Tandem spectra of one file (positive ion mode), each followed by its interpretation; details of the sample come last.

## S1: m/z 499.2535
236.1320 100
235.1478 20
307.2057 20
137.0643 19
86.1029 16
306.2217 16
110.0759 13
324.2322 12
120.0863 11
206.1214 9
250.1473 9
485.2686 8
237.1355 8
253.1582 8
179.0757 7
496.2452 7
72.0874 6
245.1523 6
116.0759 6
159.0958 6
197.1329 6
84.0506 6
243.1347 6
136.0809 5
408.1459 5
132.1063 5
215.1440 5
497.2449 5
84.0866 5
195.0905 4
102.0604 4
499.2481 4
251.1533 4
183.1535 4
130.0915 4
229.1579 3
C24H36N4NaO6+; most likely C24H36N4O6 as [M+Na]+. No structure assigned. Another ion of the same compound would help confirm this. Estimated probability 0.76. It comes off at 3.6 min.

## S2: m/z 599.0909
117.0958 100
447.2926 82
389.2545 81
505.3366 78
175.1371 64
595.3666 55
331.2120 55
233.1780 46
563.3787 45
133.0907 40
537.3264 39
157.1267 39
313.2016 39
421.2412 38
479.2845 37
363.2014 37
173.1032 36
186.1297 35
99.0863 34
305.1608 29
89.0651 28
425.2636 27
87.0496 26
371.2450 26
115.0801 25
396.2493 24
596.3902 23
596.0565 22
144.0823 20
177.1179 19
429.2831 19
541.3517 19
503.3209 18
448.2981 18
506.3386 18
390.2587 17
Fragments with one fitting formula: 173.1032 C6H13N4O2+, 144.0823 C10H10N+. It comes off at 9.2 min.

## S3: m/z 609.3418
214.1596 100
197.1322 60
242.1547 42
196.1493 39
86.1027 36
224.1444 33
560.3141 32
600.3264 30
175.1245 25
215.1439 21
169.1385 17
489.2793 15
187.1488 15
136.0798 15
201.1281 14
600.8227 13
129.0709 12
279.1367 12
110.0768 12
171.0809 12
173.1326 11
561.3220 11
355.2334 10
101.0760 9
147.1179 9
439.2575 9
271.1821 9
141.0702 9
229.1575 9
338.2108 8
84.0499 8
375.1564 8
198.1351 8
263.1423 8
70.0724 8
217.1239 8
Fragments with one fitting formula: 147.1179 C11H15+, 129.0709 C10H9+. It comes off at 3.4 min.

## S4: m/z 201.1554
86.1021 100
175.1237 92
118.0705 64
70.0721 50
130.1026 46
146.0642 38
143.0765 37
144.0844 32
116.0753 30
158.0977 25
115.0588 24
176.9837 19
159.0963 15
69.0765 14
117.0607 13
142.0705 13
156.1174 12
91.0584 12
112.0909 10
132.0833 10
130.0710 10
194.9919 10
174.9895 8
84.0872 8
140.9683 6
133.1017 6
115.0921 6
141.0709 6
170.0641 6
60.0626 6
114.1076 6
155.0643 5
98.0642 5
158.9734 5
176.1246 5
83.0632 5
No annotation. It comes off at 2.4 min.

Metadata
Organism or sample type: Mus musculus
Instrument: impact
Preparation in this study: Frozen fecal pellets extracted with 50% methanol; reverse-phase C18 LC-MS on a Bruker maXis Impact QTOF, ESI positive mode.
Health: Chagas disease (infected)
Material: feces
Infection phase: post
Extract: 50% methanol
Latitude and longitude as deposited: 32.84 N, 117.26 W
Treatment: Trypanosoma cruzi infection (CL+Luc)
Method: LC-MS C18 positive ESI, maXis Impact
Time: day 3 post-infection
